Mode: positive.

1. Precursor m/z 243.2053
strong (>30%): 114.0544 [C5H8NO2+] 156.1377 [C9H18NO+ loss of C4H9NO]
medium (5-30%): 243.2059 [C13H27N2O2+ precursor] 226.0802
weak (<5%): 57.0695 [C4H9+] 100.0752 118.0858 70.0284
Which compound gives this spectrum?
[M+H]+ of C13H26N2O2; best candidate, uncertain: N,N-dibutylmorpholine-4-carboxamide, CCCCN(CCCC)C(=O)N1CCOCC1. Class: Oxazinanes. Estimated probability 0.52. RT 839 s.
Structure candidates for C13H26N2O2 [M+H]+, most likely first: N,N-dibutylmorpholine-4-carboxamide, CCCCN(CCCC)C(=O)N1CCOCC1: 52%; not listed: 48%

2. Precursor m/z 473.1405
strong (>30%): 473.1410 [C24H25O10+ precursor] 385.0906 [C20H17O8+ loss of C4H8O2] 429.1167 [C22H21O9+ loss of C2H4O]
medium (5-30%): 375.1402 149.0229 [C8H5O3+] 193.0490 [C10H9O4+] 359.0749 [C18H15O8+] 341.0645 [C18H13O7+] 335.1482
weak (<5%): 175.0384 [C10H7O3+]
Which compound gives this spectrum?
[M+H]+ of C24H24O10; a weak lead is O=C1OCCOCCOC(=O)c2cccc(c2)C(=O)OCCOCCOC(=O)c2cccc1c2 or something close to it. Class: Carboxylic acids and derivatives. Estimated probability 0.52. RT 844 s.
Structure candidates for C24H24O10 [M+H]+, most likely first: O=C1OCCOCCOC(=O)c2ccc(cc2)C(=O)OCCOCCOC(=O)c2ccc1cc2: 30%; O=C1OCCOCCOC(=O)c2cccc(c2)C(=O)OCCOCCOC(=O)c2cccc1c2: 10%; O=C1OCCOCCOC(=O)c2ccccc2C(=O)OCCOCCOC(=O)c2ccccc21: 5%; not listed: 55%

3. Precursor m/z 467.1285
strong (>30%): 467.1299 [C23H24NaO9+ precursor] 101.0592 [C5H9O2+]
medium (5-30%): 300.9712 184.0727 [C9H12O4+•] 89.0591 [C4H9O2+] 133.0855 [C6H13O3+] 185.0078 [C7H5O6+] 449.2401 299.9616 149.0233 [C8H5O3+]
What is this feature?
Ion C23H24NaO9+, likely [M+Na]+ of C23H24O9; structure open. This ion alone may not settle the call. Estimated probability 0.77. RT 851 s.

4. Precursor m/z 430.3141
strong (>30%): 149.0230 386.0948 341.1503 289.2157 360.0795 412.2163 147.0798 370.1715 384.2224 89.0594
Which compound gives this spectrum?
Ion formula probably C23H44NO6+. RT 852 s.

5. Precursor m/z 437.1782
strong (>30%): 321.1687 [C18H25O5+] 235.0954 [C13H15O4+]
medium (5-30%): 149.0229 [C8H5O3+] 253.1049 167.0338 [C8H7O4+] 89.0589 [C4H9O2+] 133.0857 [C6H13O3+] 69.0697 [C5H9+] 339.1931 133.1007 [C10H13+]
Annotation?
Ion formula probably C22H29O9+. A better scan would help confirm this. Estimated probability 0.85. RT 857 s.

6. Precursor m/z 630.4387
strong (>30%): 133.0855 [C6H13O3+] 89.0593 [C4H9O2+]
medium (5-30%): 177.1116 [C8H17O4+] 225.1842 [C14H25O2+] 103.0386 [C4H7O3+] 163.1478 [C12H19+] 131.0699 [C6H11O3+] 415.2513 [C18H39O10+] 107.0698 [C4H11O3+] 87.0437 [C4H7O2+]
What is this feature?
[M+NH4]+ of C30H60O12; a weak lead is CCCCCCCCCC(=O)OCCOCCOCCOCCOCCOCCOCCOCCOCCOCCO or something close to it. Estimated probability 0.50. RT 860 s.

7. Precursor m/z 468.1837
strong (>30%): 145.0856 [C7H13O3+] 73.0644 [C4H9O+]
medium (5-30%): 193.0492 [C10H9O4+] 295.1172 [C15H19O6+] 392.1410 149.0238 115.0753 [C6H11O2+]
weak (<5%): 393.1180 [C19H21O9+ loss of C3H9NO] 150.0267 189.0561
Best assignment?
Ion formula probably C22H30NO10+. This ion alone may not settle the call. Estimated probability 0.77. RT 861 s.

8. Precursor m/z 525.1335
strong (>30%): 525.1346 [C25H26NaO11+ precursor]
medium (5-30%): 467.1295 [C23H24NaO9+ loss of C2H2O2]
weak (<5%): 257.0779 [C13H14NaO4+] 359.1067 235.0959 [C13H15O4+] 337.1290 291.0471 [C12H12NaO7+] 171.0052
Annotation?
Ion C25H26NaO11+, likely [M+Na]+ of C25H26O11; structure open. Estimated probability 0.85. RT 863 s.

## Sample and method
Source given for the study: environmental samples
MS platform: LTQ Orbitrap Elite
Study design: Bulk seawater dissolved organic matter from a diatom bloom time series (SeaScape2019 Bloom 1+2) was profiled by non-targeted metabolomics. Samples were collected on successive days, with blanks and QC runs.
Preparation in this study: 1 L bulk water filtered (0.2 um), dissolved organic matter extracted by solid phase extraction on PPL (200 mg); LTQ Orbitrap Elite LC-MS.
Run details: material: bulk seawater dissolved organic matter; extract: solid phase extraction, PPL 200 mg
Project: IIN - SeaScape2019 Bloom1+2 Bulk Water Community Metabolome (DOM)
Accession: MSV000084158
